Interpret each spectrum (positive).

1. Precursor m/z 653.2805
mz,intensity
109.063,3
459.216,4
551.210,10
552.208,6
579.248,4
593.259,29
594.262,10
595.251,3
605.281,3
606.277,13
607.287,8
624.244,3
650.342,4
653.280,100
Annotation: Precursor loses C2H4O2 to 593.259. RT = 4.6 min

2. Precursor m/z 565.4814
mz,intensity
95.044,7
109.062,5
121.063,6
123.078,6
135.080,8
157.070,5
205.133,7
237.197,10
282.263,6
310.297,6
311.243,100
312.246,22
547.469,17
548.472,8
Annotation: Precursor loses H2O to 547.469. By mass alone: 135.080 C9H11O+. RT = 5.1 min

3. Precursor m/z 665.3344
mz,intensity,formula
460.219,3,C36H28+•
461.225,3,C36H29+
492.246,2,
520.241,5,
533.251,11,C30H35N3O6+•
534.254,4,
593.275,22,C35H37N4O5+ (loss of C4H8O)
594.277,10,
595.282,2,
605.312,27,C37H41N4O4+ (loss of C2H4O2)
606.312,10,
607.318,2,
633.308,2,C38H41N4O5+ (loss of CH4O)
665.335,100,C39H45N4O6+ (precursor)
Annotation: Ion formula probably C39H45N4O6+. Confidence 0.54. RT = 4.3 min.
Structure candidates for C39H44N4O6 [M+H]+, most likely first: 0.14 CC=CCOC(=O)CCC1C2=C3c4[nH]c(c(C)c4C(=O)C3C(=O)OC)C=c3[nH]c(c(C=O)c3CC)=Cc3[nH]c(c(C)c3CC)C=C(N2)C1C | 0.07 C=CC1=C2C=c3[nH]c(c(CC)c3C)=Cc3[nH]c4c(c3C)C(=O)C(C(=O)OC)C4=C3NC(=CC(=C1C)[NH+]2[O-])C(C)C3CCC(=O)OCC=CC | 0.06 C=Cc1c2[nH]c(c1C)C=C1NC(=C3C4=C(C(=O)C3C(=O)OC)C(C)=C(C=c3[nH]c(c(C)c3CC)=C2)[NH+]4[O-])C(CCC(=O)OCC=CC)C1C | 0.04 C=Cc1c2[nH]c(c1C)C=C1C(C)C(CCC(=O)OCC=CC)C(=C3c4[nH]c(c(C)c4C(=O)C3C(=O)OC)C=c3[nH]c(c(C)c3CC)=C2)[NH+]1[O-] | 0.69 none of these

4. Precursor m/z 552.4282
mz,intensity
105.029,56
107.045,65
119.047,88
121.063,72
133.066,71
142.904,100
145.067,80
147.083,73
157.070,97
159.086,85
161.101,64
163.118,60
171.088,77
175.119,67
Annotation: By mass alone: 171.088 C6H11N4O2+. RT = 6.4 min

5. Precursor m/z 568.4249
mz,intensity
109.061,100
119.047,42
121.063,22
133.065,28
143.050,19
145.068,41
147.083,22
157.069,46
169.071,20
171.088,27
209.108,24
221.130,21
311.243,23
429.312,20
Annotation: By mass alone: 171.088 C6H11N4O2+. RT = 5.2 min

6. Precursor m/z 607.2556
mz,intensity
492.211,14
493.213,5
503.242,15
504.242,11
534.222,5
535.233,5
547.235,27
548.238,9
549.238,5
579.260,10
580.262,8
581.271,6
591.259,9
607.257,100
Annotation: Precursor loses CO to 579.260. RT = 4.2 min

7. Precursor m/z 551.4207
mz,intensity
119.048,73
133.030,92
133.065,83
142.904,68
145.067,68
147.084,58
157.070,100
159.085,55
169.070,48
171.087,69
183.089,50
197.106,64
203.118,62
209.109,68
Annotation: Not annotated. RT = 6.0 min

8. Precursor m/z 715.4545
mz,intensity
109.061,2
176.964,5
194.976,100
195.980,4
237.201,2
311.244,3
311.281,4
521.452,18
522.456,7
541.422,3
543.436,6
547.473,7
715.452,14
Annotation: Ion formula probably C36H69NaO10P+. Another ion of the same compound would help confirm this. RT = 8.2 min

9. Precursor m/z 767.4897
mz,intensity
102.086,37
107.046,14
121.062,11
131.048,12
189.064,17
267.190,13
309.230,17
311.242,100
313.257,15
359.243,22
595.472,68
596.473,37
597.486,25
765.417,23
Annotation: Ion formula probably C42H72O10P+. Much of the strong signal is not assigned to this ion. RT = 6.9 min

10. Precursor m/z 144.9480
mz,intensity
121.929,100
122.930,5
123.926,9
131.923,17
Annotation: Likely inorganic or metal-containing ion. Confidence 0.80. RT = 6.3 min

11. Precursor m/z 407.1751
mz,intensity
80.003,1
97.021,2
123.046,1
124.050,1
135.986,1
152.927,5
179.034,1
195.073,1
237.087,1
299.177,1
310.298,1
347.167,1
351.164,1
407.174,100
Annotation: By mass alone: 124.050 C5H6N3O+. RT = 5.2 min

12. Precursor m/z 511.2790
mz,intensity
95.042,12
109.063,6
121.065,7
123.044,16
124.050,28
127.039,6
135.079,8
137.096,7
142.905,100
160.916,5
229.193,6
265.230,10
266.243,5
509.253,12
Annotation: By mass alone: 137.096 C9H13O+, 127.039 C6H7O3+, 123.044 C7H7O2+, 121.065 C8H9O+. RT = 6.4 min

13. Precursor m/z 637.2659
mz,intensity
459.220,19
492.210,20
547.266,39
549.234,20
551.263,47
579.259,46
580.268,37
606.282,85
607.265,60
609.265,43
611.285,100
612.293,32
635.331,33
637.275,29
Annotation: Ion formula probably C36H37N4O7+. A better scan would help confirm this. RT = 4.2 min

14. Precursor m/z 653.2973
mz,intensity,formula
465.223,13,C35H29O+ (loss of C2H12N4O6)
480.246,16,
481.251,5,
503.240,9,
535.268,23,
536.271,9,
579.259,99,C34H35N4O5+ (loss of C3H6O2)
580.262,40,
581.266,8,
594.283,28,C35H38N4O5+•
595.286,12,
621.271,14,C36H37N4O6+ (loss of CH4O)
622.275,6,
653.298,100,C37H41N4O7+ (precursor)
Annotation: Likely formula C37H40N4O7 ([M+H]+, ion C37H41N4O7+). Confidence 0.78. RT = 4.3 min.
Structure candidates for C37H40N4O7 [M+H]+, most likely first: 0.13 C=Cc1c2[nH]c(c1C)C=C1N=C(C(=C(O)C(=O)OC)C3=NC(=CC4=NC(=C2)C(C)=C4CC)C(C)=C3C(=O)OC)C(CCC(=O)OC)C1C | 0.87 none of these

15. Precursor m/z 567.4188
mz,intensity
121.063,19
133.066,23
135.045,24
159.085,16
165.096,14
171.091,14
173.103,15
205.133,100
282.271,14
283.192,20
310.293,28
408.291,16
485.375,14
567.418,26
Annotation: By mass alone: 173.103 C6H13N4O2+. RT = 5.9 min

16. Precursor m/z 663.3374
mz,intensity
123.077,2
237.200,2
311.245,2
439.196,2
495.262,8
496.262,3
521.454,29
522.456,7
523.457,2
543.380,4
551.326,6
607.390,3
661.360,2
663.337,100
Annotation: Ion formula probably C31H47N6O10+. This spectrum alone may not be enough to confirm it. RT = 5.3 min

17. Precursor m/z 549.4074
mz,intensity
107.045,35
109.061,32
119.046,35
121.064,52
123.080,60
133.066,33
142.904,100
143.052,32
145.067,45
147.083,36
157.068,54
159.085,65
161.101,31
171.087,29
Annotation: By mass alone: 123.080 C8H11O+. RT = 6.4 min

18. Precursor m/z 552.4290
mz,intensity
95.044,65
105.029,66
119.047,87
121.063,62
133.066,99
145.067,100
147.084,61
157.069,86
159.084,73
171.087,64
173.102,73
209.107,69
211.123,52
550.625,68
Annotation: By mass alone: 171.087 C6H11N4O2+. RT = 5.8 min

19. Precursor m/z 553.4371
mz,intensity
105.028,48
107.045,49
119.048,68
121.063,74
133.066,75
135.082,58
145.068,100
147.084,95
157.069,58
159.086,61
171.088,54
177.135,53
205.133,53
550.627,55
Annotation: By mass alone: 171.088 C6H11N4O2+. RT = 8.6 min

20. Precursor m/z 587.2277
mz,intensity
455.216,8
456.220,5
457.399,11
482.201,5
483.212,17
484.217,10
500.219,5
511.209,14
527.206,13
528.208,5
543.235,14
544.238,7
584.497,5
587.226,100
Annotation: Precursor loses C2H4O2 to 527.206. RT = 4.6 min

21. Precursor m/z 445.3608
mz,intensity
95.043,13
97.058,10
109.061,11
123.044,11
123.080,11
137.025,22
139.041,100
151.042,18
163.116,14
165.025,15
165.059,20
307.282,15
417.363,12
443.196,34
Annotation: By mass alone: 123.044 C7H7O2+. RT = 4.9 min

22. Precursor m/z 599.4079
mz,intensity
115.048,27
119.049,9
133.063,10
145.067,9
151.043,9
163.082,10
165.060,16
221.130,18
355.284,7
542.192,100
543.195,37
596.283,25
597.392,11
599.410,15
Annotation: Unassigned. RT = 4.1 min

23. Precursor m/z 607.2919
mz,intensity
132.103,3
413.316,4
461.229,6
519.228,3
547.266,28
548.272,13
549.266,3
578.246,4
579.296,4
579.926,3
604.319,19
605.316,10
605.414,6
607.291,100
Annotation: Precursor loses CO to 579.296. RT = 5.7 min

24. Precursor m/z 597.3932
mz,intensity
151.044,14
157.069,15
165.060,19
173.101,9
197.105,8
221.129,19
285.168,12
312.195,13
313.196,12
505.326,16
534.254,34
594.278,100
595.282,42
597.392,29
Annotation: No confident match or formula. RT = 4.2 min

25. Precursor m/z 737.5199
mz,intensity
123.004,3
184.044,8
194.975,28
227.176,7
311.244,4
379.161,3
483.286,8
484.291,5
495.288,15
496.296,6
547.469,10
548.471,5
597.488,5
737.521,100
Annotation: No annotation. RT = 5.4 min

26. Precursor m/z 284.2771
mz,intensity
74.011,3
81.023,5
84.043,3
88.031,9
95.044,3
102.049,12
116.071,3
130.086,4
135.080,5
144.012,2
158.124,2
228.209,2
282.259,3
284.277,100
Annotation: Unassigned. RT = 4.1 min

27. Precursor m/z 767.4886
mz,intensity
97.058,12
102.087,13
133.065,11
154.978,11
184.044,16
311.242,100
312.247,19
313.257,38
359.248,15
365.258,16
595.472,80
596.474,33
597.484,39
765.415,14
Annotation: Ion formula probably C42H72O10P+. RT = 6.3 min

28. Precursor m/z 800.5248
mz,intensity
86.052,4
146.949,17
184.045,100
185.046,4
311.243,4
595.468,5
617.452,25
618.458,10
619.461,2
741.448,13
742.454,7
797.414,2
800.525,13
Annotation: Ion formula probably C44H76NNaO8P+. RT = 5.2 min

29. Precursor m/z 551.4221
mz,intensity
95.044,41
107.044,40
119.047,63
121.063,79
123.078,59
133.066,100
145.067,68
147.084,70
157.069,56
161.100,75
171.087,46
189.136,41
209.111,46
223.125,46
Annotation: By mass alone: 171.087 C6H11N4O2+. RT = 4.8 min

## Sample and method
Sample origin: Pseudo-nitzschia multistriata
Mass spectrometer: impact HD
Material: cells (endometabolome)
Dataset: Pseudo-nitzschia multistriata
